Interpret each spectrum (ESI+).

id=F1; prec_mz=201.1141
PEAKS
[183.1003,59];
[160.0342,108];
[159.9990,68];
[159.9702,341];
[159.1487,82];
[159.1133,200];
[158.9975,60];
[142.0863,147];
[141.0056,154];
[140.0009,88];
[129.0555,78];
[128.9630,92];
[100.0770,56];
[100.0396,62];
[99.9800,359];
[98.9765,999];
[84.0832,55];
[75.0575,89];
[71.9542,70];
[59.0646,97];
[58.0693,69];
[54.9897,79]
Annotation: Fragments with one fitting formula: 129.0555 C6H9O3+. Observed at 0.1 min.

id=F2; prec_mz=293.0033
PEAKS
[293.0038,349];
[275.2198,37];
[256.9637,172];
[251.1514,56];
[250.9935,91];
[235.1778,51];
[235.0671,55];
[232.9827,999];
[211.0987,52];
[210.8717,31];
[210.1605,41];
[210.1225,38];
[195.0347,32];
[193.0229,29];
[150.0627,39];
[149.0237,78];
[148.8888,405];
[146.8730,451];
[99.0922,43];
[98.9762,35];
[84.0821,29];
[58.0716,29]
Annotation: Likely inorganic or metal-containing ion. Observed at 0.3 min.

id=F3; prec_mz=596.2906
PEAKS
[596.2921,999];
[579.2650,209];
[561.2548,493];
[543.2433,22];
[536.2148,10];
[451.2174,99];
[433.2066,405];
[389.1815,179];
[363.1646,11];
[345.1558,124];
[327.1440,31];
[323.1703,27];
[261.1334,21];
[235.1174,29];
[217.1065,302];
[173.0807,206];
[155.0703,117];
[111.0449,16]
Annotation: Ion formula probably C26H46NO14+. Observed at 0.3 min.
Ranked candidates for C26H42O14 [M+NH4]+: O=C(O)CCCCC(=O)OCCOCCOC(=O)CCCCC(=O)OCCOCCOC(=O)CCCCC(=O)O (in silico) 22%; not listed 78%
Assigned peaks: 155.0703 C8H11O3+; 173.0807 C8H13O4+; 217.1065 C10H17O5+; 235.1174 C10H19O6+; 261.1334 C12H21O6+; 323.1703 C14H27O8+; 327.1440 C16H23O7+; 345.1558 C16H25O8+; 389.1815 C18H29O9+; 433.2066 C20H33O10+; 451.2174 C20H35O11+; 543.2433 C26H39O12+; 561.2548 C26H41O13+; 579.2650 C26H43O14+; 596.2921 C26H46NO14+ precursor

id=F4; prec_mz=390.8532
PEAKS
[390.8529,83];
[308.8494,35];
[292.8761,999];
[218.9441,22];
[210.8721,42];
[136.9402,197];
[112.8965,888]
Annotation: Likely inorganic or metal-containing ion. Observed at 0.4 min.

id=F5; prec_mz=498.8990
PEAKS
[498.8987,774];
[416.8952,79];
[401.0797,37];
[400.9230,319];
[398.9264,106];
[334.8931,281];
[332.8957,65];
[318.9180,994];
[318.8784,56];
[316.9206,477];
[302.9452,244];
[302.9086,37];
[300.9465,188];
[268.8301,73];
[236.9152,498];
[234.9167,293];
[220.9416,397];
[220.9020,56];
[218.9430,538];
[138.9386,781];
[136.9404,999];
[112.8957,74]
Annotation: Likely inorganic or metal-containing ion. Observed at 0.4 min.

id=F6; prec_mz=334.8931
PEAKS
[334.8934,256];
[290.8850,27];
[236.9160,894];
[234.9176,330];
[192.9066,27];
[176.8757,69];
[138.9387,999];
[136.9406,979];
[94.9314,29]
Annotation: Likely inorganic or metal-containing ion. Observed at 0.4 min.

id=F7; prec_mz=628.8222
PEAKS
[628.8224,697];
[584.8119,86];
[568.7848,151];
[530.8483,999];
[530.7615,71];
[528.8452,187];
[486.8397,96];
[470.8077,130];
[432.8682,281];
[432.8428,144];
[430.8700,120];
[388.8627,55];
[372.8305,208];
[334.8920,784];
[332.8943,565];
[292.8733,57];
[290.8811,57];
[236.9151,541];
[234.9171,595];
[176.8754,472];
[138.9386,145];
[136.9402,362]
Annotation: Likely inorganic or metal-containing ion. Observed at 0.4 min.

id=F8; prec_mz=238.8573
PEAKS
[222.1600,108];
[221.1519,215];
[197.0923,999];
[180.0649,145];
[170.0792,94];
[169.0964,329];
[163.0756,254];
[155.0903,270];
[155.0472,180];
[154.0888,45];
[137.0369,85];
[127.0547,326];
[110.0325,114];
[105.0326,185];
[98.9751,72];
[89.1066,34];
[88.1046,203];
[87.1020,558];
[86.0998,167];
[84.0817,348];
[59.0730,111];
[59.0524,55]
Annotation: No confident match or formula. Observed at 0.7 min.

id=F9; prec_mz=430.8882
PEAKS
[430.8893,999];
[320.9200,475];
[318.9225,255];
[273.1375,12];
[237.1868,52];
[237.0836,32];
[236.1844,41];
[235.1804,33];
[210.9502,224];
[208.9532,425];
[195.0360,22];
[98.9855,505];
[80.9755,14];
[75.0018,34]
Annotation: Likely inorganic or metal-containing ion. Observed at 0.8 min.

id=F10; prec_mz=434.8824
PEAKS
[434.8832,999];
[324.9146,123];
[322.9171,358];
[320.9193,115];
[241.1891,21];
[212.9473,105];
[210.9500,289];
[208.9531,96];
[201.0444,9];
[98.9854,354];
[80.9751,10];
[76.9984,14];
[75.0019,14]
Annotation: Likely inorganic or metal-containing ion. Observed at 0.8 min.

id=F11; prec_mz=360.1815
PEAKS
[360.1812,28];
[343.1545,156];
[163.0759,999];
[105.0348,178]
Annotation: Tentatively Di(propylene glycol) dibenzoate, CC(COCC(C)OC(=O)c1ccccc1)OC(=O)c1ccccc1 or a related isomer (C20H22O5, [M+NH4]+). Observed at 0.9 min.
Ranked candidates for C20H22O5 [M+NH4]+: Di(propylene glycol) dibenzoate, CC(COCC(C)OC(=O)c1ccccc1)OC(=O)c1ccccc1 40%; 3-(3-benzoyloxypropoxy)propyl benzoate, O=C(OCCCOCCCOC(=O)c1ccccc1)c1ccccc1 8%; 2-(2-benzoyloxypropoxy)propyl benzoate, CC(COC(=O)c1ccccc1)OCC(C)OC(=O)c1ccccc1 4%; 2-(1-benzoyloxypropan-2-yloxy)propyl benzoate, CC(COC(=O)c1ccccc1)OC(C)COC(=O)c1ccccc1 3%; not listed 45%
Assigned peaks: 163.0759 C10H11O2+; 343.1545 C20H23O5+; 360.1812 C20H26NO5+ precursor

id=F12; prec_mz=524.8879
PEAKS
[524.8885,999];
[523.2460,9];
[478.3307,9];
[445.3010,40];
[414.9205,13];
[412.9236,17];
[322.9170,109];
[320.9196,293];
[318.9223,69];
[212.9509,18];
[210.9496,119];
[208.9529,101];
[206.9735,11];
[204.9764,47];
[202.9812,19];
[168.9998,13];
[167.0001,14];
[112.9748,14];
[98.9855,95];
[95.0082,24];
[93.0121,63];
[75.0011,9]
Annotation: Likely inorganic or metal-containing ion. Observed at 0.9 min.

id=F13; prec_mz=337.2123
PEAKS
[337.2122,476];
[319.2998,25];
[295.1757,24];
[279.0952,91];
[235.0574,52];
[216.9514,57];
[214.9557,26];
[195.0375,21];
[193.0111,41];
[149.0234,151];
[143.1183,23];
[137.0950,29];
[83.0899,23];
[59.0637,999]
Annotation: Ion formula probably C18H34KO3+. This ion alone may not settle the call. Much of the strong signal is not assigned to this ion. Observed at 1.1 min.

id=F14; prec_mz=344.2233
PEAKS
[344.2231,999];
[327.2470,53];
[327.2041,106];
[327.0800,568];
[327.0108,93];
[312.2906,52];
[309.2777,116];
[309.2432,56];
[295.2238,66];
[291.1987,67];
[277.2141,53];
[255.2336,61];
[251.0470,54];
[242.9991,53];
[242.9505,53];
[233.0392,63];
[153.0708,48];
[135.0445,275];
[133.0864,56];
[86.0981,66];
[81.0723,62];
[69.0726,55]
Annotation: Unknown. Observed at 1.2 min.

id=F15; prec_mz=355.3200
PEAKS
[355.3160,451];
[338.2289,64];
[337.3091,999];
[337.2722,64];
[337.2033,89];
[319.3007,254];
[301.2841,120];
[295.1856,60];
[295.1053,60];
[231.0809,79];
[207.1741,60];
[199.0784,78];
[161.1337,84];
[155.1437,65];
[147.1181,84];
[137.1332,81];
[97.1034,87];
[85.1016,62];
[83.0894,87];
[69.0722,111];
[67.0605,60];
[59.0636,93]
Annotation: C22H43O3+; most likely C22H42O3 as [M+H]+. No structure assigned. Observed at 1.2 min.
Ranked candidates for C22H42O3 [M+H]+: 3-hexyl-4-[(2R)-2-hydroxytridecyl]oxetan-2-one, CCCCCCCCCCCC(O)CC1OC(=O)C1CCCCCC 4%; 10-oxo-docosanoic acid, CCCCCCCCCCCCC(=O)CCCCCCCCC(=O)O 3%; not listed 93%
Assigned peaks: 85.1016 C6H13+; 137.1332 C10H17+; 147.1181 C11H15+; 155.1437 C10H19O+; 161.1337 C12H17+; 319.3007 C22H39O+; 337.3091 C22H41O2+

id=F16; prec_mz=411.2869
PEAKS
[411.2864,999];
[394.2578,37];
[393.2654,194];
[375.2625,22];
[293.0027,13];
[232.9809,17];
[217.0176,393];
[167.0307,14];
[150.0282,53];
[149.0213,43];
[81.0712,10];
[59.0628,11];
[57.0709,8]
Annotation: Ion formula probably C22H44KO4+. This ion alone may not settle the call. Observed at 1.2 min.

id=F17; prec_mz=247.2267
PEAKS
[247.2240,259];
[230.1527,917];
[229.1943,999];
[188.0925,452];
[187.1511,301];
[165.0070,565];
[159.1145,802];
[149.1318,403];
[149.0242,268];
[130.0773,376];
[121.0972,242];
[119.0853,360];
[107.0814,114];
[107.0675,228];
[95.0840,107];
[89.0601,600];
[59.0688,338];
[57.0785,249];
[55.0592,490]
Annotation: Fragments with one fitting formula: 89.0601 C4H9O2+. Commonly read as 89.0601 (polyethylene glycol unit), though other structures fit. Observed at 1.3 min.

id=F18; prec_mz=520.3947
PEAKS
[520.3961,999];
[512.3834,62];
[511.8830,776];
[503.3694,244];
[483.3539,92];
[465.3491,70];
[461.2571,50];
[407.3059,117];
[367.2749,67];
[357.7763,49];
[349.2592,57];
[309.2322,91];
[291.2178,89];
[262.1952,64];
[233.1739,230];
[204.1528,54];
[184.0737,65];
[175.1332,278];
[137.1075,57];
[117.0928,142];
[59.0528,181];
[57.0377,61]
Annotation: Neutral losses: NH3 to 503.3694. Fragments with one fitting formula: 137.1075 C8H13N2+. Observed at 1.6 min.

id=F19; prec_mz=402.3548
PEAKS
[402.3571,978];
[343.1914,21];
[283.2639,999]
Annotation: Ion formula probably C23H48NO4+. Observed at 1.7 min.
Assigned peaks: 283.2639 C18H35O2+; 402.3571 C23H48NO4+ precursor

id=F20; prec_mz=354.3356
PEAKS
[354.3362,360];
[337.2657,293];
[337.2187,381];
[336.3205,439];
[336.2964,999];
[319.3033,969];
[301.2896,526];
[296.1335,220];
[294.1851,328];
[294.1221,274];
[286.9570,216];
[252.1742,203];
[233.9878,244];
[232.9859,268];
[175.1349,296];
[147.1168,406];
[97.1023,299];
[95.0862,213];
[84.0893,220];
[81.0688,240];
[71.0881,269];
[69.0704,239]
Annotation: Ion formula probably C22H44NO2+. Observed at 1.7 min.

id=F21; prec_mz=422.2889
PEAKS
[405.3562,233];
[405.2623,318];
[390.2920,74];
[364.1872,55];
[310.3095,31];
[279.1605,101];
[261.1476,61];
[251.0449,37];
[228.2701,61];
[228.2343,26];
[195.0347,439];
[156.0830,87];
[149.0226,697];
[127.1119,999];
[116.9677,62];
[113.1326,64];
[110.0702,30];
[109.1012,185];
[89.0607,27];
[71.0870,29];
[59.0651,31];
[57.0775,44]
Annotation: C24H40NO5+; most likely C24H36O5 as [M+NH4]+. No structure assigned. Observed at 1.7 min.
Assigned peaks: 109.1012 C8H13+; 113.1326 C8H17+; 127.1119 C8H15O+; 149.0226 C8H5O3+; 228.2701 C15H34N+; 261.1476 C16H21O3+; 279.1605 C16H23O4+; 405.2623 C24H37O5+

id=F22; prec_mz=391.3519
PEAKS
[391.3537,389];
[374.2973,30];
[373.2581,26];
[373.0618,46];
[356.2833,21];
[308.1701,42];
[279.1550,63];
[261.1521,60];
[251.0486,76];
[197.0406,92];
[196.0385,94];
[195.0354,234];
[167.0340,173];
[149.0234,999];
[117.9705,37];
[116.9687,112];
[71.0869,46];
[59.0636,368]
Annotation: Ion formula probably C21H47N2O4+. This ion alone may not settle the call. Observed at 1.8 min.

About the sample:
Source: Homo sapiens
This injection: material: white subcutaneous adipose tissue; method: QTOF positive mode
Dataset: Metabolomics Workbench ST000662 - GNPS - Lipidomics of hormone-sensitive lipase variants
